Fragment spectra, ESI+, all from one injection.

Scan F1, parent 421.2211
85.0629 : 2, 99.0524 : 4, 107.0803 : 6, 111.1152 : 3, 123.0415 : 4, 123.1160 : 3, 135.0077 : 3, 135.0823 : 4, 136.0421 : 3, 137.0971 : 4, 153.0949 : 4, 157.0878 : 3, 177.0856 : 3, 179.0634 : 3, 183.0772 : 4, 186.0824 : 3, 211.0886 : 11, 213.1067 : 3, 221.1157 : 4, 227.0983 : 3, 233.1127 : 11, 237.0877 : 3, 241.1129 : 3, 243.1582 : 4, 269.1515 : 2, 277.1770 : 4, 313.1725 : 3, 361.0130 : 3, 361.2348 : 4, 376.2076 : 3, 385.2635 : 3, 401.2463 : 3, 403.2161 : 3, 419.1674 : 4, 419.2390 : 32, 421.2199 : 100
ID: Best ion formula, uncertain: C21H34NaO7+. A better scan would help confirm this. Eluted at 4.4 min.

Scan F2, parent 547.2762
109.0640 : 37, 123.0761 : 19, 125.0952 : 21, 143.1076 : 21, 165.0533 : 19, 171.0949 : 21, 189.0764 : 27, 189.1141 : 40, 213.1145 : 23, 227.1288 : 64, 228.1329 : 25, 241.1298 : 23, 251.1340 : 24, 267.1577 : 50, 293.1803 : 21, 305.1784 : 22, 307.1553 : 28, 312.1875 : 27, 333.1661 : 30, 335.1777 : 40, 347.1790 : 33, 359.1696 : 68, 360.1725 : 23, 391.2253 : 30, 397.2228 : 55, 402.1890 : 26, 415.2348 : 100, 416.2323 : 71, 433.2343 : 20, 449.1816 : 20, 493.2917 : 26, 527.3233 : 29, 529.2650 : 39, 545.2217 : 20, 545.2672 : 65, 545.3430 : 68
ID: Tentative formulas, best first: C27H39N4O8+ 0.15. Losses from the precursor: H2O to 529.2650, C5H8O4 to 415.2348. Eluted at 4.5 min.

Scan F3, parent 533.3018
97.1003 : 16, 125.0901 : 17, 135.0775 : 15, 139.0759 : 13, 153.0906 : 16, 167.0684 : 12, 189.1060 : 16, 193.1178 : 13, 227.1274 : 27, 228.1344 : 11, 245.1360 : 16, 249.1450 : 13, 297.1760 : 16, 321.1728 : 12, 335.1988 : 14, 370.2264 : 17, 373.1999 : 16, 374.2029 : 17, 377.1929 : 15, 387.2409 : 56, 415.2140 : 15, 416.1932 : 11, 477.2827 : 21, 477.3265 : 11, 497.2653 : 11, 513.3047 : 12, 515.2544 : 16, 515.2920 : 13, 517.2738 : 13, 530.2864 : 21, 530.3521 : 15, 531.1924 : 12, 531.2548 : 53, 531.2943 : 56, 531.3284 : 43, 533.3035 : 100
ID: Losses from the precursor: H2O to 515.2920. Low-mass fragments fit 139.0759 C8H11O2+, 97.1003 C7H13+. Eluted at 4.5 min.

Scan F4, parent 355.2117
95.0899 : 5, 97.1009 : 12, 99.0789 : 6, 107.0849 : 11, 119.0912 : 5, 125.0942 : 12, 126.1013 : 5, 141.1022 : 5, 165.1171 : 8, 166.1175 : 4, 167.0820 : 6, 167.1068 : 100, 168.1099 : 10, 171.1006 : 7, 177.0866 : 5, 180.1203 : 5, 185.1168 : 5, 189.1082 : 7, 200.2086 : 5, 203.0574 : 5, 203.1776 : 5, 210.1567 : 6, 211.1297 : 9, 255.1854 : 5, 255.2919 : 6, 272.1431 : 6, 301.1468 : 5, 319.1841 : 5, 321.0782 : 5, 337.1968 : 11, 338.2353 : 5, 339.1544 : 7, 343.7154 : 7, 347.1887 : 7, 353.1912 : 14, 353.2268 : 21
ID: Best ion formula, uncertain: C19H31O6+. A better scan would help confirm this. (p = 0.87). Eluted at 4.5 min.
Annotated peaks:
- 185.1168 = C10H17O3+ (loss of C9H14O3)
- 171.1006 = C9H15O3+ (loss of C10H16O3)
- 167.1068 = C10H15O2+ (loss of C9H16O4)
- 107.0849 = C8H11+
- 97.1009 = C7H13+

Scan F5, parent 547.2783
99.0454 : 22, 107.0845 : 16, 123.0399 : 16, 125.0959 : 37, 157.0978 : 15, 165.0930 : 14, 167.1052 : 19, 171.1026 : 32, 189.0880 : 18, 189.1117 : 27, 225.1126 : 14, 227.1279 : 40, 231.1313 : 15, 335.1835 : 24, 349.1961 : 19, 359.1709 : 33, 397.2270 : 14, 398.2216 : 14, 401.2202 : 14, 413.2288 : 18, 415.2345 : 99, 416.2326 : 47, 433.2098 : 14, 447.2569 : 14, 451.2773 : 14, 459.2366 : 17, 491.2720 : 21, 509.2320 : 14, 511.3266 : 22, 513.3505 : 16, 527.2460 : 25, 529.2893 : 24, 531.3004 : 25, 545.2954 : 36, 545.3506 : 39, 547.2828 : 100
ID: Losses from the precursor: C5H8O4 to 415.2345, C6H10O4 to 401.2202. Low-mass fragments fit 125.0959 C8H13O+. Eluted at 4.5 min.

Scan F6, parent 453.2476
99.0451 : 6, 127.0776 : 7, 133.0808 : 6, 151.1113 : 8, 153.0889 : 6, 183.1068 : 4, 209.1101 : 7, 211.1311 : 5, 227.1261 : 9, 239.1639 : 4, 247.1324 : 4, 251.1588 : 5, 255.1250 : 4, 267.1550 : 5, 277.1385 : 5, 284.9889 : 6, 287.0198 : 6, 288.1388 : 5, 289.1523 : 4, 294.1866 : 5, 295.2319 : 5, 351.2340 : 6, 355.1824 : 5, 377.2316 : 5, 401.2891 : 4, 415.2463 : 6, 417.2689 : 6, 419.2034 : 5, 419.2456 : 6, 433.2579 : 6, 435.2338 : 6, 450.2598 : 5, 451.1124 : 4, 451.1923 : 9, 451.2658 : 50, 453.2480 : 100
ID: Losses from the precursor: HCl to 417.2689. Low-mass fragments fit 151.1113 C10H15O+. Eluted at 4.5 min.

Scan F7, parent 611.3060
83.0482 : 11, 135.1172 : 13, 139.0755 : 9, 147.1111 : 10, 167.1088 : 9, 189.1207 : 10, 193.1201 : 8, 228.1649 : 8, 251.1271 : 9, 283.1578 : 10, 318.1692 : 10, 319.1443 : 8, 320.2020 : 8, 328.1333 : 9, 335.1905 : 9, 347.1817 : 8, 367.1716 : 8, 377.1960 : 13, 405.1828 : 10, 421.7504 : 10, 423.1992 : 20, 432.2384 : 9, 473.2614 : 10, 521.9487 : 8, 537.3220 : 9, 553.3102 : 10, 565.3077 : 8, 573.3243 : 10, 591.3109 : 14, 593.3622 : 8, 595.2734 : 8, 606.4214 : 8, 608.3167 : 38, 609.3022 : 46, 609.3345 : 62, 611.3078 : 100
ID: Low-mass fragments fit 139.0755 C8H11O2+, 135.1172 C10H15+. Eluted at 4.5 min.

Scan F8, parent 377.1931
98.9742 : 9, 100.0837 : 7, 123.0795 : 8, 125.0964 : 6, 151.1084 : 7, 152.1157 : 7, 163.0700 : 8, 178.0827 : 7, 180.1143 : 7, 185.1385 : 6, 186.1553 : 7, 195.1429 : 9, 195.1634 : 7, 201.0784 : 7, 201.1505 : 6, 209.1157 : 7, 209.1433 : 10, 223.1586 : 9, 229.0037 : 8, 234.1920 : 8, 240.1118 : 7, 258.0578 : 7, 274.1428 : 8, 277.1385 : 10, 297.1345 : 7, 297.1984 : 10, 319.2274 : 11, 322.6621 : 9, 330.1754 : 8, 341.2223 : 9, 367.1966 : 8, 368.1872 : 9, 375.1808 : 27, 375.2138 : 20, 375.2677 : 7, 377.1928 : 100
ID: Best ion formula, uncertain: C19H30NaO6+. This ion alone may not settle the call. Eluted at 4.5 min.

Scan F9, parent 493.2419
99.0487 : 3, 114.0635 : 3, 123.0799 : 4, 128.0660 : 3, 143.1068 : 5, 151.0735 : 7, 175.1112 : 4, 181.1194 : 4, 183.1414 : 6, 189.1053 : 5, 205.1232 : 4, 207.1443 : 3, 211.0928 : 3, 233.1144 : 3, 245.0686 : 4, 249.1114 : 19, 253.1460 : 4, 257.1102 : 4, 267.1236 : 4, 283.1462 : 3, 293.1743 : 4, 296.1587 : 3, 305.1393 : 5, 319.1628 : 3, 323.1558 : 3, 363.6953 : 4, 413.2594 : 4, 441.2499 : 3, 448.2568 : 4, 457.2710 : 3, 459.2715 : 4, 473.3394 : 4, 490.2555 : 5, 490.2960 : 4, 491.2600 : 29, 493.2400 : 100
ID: Low-mass fragments fit 143.1068 C8H15O2+. Eluted at 4.5 min.

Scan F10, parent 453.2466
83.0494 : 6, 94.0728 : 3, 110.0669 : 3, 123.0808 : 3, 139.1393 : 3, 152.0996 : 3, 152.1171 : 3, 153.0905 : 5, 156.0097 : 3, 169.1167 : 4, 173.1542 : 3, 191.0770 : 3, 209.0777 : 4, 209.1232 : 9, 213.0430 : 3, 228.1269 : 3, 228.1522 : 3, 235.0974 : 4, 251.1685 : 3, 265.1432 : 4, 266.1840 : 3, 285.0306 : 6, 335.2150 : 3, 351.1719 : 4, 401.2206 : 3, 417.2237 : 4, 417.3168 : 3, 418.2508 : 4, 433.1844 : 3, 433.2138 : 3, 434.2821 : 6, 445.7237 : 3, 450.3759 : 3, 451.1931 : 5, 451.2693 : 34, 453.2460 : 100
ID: Losses from the precursor: 2 H2O to 417.2237. Low-mass fragments fit 123.0808 C8H11O+, 83.0494 C5H7O+. Eluted at 4.5 min.

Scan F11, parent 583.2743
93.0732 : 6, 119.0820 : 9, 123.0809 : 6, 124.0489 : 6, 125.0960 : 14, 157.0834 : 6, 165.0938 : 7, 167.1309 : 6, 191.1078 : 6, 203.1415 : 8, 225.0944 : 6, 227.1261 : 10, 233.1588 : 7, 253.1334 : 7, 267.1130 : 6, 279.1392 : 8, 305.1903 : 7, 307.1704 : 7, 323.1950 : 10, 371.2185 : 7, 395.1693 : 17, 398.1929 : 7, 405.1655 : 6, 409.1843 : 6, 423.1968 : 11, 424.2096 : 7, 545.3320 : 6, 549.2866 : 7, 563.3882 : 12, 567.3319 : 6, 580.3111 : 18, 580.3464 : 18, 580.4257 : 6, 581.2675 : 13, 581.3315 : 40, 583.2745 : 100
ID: Losses from the precursor: H2S to 549.2866. Low-mass fragments fit 125.0960 C8H13O+, 123.0809 C8H11O+. Eluted at 4.5 min.

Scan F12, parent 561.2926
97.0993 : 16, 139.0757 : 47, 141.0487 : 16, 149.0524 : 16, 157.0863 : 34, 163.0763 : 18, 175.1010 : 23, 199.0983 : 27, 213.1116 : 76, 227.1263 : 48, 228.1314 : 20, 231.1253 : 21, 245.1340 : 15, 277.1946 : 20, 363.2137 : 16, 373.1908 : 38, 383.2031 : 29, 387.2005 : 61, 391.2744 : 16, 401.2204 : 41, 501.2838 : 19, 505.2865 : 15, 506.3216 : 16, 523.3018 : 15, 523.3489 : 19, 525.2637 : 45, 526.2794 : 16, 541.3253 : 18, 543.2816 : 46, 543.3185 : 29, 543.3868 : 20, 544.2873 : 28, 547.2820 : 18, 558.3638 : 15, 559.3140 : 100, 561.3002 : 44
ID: Losses from the precursor: H2O to 543.2816. Low-mass fragments fit 157.0863 C8H13O3+, 139.0757 C8H11O2+. Eluted at 4.5 min.

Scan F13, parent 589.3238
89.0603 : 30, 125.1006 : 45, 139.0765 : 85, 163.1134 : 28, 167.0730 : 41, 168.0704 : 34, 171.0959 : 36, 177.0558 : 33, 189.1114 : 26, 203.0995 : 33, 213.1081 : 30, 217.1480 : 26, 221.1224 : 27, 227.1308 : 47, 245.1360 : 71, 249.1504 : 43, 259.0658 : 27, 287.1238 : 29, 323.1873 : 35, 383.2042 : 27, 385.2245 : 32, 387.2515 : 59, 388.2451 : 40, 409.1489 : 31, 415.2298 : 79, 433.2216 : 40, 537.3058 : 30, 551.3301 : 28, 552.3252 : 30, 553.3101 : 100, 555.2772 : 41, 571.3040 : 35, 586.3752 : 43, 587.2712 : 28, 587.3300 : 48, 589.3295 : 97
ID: Low-mass fragments fit 89.0603 C4H9O2+. Eluted at 4.5 min.

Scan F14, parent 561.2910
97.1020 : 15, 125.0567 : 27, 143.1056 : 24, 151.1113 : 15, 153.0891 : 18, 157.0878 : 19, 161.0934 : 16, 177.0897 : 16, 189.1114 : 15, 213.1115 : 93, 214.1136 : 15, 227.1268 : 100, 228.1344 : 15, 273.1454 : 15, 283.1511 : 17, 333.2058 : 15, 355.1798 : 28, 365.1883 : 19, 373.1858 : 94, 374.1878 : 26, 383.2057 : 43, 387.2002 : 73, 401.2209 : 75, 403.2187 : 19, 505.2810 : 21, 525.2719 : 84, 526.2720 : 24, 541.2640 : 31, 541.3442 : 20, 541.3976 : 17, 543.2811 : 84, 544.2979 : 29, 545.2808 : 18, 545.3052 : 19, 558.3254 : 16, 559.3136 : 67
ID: Tentative formulas, best first: C28H41N4O8+ 0.15. Losses from the precursor: H2O to 543.2811. Low-mass fragments fit 151.1113 C10H15O+. Eluted at 4.6 min.

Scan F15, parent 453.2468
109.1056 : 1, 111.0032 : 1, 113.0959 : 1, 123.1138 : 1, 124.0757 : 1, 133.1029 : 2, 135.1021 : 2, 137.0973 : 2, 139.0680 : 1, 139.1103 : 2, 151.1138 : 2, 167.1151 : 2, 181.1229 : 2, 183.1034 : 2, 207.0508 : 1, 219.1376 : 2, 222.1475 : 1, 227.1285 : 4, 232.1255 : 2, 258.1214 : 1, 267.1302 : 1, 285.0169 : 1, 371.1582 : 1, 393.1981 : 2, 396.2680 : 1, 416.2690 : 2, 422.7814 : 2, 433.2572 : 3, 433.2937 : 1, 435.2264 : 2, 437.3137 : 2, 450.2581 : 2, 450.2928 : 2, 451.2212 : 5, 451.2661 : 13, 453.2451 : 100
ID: Low-mass fragments fit 124.0757 C7H10NO+, 113.0959 C7H13O+. Eluted at 4.6 min.

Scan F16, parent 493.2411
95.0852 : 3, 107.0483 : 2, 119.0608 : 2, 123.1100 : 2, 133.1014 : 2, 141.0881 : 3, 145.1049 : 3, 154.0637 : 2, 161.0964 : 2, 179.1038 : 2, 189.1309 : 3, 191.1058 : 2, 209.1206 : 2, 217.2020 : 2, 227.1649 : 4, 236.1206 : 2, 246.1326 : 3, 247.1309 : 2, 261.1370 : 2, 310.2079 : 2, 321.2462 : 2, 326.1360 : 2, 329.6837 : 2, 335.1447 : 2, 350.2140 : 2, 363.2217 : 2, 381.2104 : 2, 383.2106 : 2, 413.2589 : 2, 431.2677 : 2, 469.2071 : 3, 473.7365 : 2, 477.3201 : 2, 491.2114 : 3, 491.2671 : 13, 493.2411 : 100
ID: Best ion formula, uncertain: C24H38NaO9+. This ion alone may not settle the call. Eluted at 4.6 min.
